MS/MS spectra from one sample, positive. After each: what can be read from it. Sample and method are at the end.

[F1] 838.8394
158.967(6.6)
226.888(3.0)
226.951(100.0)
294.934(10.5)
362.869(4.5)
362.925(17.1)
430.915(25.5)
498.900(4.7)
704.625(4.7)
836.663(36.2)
Probably not a sample metabolite as such: salt cluster ion, C12H8O20F6Na11+. Eluted at 10.6 min.

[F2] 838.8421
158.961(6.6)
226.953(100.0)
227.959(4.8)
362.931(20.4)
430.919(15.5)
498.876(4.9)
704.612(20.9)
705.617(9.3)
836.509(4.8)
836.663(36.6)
Probably not a sample metabolite as such: salt cluster ion, C12H8O20F6Na11+. This scan alone may not settle the call. Eluted at 10.5 min.

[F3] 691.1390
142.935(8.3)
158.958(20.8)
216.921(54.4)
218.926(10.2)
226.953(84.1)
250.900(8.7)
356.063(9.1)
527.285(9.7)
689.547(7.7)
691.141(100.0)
Likely inorganic or metal-containing ion. This scan alone may not settle the call. Eluted at 9.2 min.

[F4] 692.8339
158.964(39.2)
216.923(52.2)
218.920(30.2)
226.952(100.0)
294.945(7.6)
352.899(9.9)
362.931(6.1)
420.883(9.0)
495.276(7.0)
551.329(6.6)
Likely inorganic or metal-containing ion. Eluted at 9.9 min.

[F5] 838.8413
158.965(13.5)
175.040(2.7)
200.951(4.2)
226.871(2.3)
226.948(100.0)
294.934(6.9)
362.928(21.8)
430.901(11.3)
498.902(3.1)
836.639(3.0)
Probably not a sample metabolite as such: salt cluster ion, C12H8O20F6Na11+. Eluted at 10.9 min.

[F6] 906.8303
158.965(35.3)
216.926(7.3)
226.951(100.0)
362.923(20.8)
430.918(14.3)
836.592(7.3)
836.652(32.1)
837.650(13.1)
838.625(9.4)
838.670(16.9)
Probably not a sample metabolite as such: salt cluster ion, C13H13O26Na14+. This scan alone may not settle the call. Eluted at 10.5 min.

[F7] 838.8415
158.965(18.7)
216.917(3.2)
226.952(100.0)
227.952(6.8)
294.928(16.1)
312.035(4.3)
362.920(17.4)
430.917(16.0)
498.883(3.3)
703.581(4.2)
Probably not a sample metabolite as such: salt cluster ion, C12H8O20F6Na11+. Eluted at 10.4 min.

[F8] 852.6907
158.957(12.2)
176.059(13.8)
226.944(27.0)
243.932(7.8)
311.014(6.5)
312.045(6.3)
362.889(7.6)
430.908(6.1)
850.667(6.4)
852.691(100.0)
Ion formula probably C47H96N3NaO6P+. This ion alone may not settle the call. Eluted at 10.8 min.

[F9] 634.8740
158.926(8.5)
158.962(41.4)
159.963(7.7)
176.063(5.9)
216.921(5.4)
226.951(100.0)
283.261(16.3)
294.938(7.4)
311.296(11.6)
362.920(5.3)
Likely inorganic or metal-containing ion. Eluted at 10.0 min.

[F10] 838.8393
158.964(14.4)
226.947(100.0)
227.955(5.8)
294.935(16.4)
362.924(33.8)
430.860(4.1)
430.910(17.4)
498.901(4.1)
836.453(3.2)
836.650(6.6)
Probably not a sample metabolite as such: salt cluster ion, C12H8O20F6Na11+. Eluted at 10.9 min.

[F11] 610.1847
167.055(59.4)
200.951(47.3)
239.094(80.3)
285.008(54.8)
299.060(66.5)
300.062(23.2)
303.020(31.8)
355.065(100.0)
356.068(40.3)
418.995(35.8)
Likely siloxane background ion. Eluted at 9.9 min.

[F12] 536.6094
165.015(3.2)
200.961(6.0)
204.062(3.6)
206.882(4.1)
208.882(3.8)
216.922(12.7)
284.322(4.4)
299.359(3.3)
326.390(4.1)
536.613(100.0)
Ion formula probably C37H78N+. This scan alone may not settle the call. Eluted at 8.9 min.

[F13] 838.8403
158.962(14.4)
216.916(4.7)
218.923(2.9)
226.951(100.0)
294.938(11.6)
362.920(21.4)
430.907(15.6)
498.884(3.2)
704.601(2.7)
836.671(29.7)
Probably not a sample metabolite as such: salt cluster ion, C12H8O20F6Na11+. Eluted at 10.7 min.

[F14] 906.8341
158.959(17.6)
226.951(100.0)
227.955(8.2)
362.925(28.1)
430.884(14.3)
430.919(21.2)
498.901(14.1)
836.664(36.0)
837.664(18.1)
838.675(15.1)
Probably not a sample metabolite as such: salt cluster ion, C13H9O22F6Na12+. This scan alone may not settle the call. Eluted at 10.6 min.

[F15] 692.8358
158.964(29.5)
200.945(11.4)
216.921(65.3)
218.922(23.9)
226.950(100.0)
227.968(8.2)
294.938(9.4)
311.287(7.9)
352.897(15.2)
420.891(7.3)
Likely inorganic or metal-containing ion. Eluted at 9.9 min.

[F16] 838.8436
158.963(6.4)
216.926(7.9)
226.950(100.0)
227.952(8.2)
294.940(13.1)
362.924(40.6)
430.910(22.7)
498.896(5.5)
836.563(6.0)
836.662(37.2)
Probably not a sample metabolite as such: salt cluster ion, C12H8O20F6Na11+. Eluted at 10.6 min.

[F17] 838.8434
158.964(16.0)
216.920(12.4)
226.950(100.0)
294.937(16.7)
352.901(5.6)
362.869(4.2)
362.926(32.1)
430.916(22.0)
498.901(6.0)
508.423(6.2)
Probably not a sample metabolite as such: salt cluster ion, C12H8O20F6Na11+. Eluted at 10.3 min.

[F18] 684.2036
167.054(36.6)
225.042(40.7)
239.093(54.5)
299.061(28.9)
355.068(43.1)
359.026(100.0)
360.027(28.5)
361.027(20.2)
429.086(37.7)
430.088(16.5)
Likely siloxane background ion. Eluted at 10.4 min.

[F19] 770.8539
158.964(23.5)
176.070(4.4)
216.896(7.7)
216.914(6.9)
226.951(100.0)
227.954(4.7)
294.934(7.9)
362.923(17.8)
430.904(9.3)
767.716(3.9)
Probably not a sample metabolite as such: salt cluster ion, C11H7O18F6Na10+. This scan alone may not settle the call. Eluted at 10.1 min.

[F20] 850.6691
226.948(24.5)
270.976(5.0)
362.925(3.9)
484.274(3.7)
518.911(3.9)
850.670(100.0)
Ion formula probably C48H93NNaO9+. This ion alone may not settle the call. Eluted at 11.0 min.

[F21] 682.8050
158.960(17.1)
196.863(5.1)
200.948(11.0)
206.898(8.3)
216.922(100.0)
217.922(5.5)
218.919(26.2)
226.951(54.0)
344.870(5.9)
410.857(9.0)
Likely inorganic or metal-containing ion. Eluted at 9.8 min.

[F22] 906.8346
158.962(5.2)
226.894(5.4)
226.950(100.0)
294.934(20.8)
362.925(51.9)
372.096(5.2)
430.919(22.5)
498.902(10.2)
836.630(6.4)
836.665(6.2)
Probably not a sample metabolite as such: salt cluster ion, C13H9O22F6Na12+. This scan alone may not settle the call. Eluted at 10.9 min.

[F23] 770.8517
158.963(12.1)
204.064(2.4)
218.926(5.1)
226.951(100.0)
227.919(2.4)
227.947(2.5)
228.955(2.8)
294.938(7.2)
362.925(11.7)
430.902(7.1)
Probably not a sample metabolite as such: salt cluster ion, C11H7O18F6Na10+. Eluted at 10.4 min.

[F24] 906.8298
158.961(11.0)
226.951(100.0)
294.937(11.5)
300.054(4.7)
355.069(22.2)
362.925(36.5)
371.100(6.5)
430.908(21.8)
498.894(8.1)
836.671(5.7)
Probably not a sample metabolite as such: salt cluster ion, C13H13O26Na14+. This scan alone may not settle the call. Eluted at 10.8 min.

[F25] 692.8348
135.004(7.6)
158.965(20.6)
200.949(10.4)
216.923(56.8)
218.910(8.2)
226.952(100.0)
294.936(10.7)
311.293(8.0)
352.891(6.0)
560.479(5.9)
Likely inorganic or metal-containing ion. Eluted at 9.4 min.

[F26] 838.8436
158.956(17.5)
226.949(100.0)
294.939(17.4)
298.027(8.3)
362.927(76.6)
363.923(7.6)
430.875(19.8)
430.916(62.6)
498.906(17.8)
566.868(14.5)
Probably not a sample metabolite as such: salt cluster ion, C12H8O20F6Na11+. This scan alone may not settle the call. Eluted at 10.2 min.

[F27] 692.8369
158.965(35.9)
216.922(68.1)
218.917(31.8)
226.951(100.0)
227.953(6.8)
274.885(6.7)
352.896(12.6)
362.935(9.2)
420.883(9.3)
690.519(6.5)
Likely inorganic or metal-containing ion. Eluted at 9.8 min.

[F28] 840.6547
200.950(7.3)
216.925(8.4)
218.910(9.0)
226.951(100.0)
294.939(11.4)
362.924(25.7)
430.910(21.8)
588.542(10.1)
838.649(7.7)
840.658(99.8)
Ion formula probably C46H91NNaO10+. This ion alone may not settle the call. Some main peaks are unassigned, so the spectrum may be mixed. Eluted at 10.0 min.

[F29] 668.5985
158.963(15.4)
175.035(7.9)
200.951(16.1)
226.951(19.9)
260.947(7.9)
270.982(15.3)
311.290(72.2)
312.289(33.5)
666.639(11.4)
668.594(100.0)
Ion formula probably C44H78NO3+. This scan alone may not settle the call. Some main peaks are unassigned, so the spectrum may be mixed. Eluted at 10.7 min.

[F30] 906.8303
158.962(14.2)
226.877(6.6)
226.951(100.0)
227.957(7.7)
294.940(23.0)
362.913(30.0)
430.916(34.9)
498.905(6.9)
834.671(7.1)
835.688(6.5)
Probably not a sample metabolite as such: salt cluster ion, C13H13O26Na14+. This scan alone may not settle the call. Eluted at 11.2 min.

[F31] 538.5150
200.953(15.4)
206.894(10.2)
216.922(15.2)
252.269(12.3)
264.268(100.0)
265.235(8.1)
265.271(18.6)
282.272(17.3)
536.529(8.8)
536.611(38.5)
A weak lead: Cer 34:1;O2, C34H67NO3, [M+H]+. Eluted at 9.5 min.

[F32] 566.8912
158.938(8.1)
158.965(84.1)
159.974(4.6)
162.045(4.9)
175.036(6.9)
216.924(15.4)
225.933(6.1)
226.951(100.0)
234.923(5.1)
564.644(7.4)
Probably not a sample metabolite as such: salt cluster ion, C8O8F12Na5+. Eluted at 9.7 min.

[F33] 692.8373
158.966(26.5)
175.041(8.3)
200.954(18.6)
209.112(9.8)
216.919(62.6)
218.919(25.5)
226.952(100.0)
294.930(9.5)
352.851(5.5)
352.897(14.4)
Likely inorganic or metal-containing ion. Eluted at 9.7 min.

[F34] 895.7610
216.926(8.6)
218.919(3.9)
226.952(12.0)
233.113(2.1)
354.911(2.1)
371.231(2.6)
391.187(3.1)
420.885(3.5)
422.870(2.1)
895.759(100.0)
Ion formula probably C58H101O6+. The selected precursor is its M+2 isotope peak. Eluted at 9.0 min.

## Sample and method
Source given for the study: animalia
MS platform: maXis
Preparation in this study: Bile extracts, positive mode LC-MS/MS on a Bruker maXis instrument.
Material: bile
Method: positive mode LC-MS/MS, maXis
Data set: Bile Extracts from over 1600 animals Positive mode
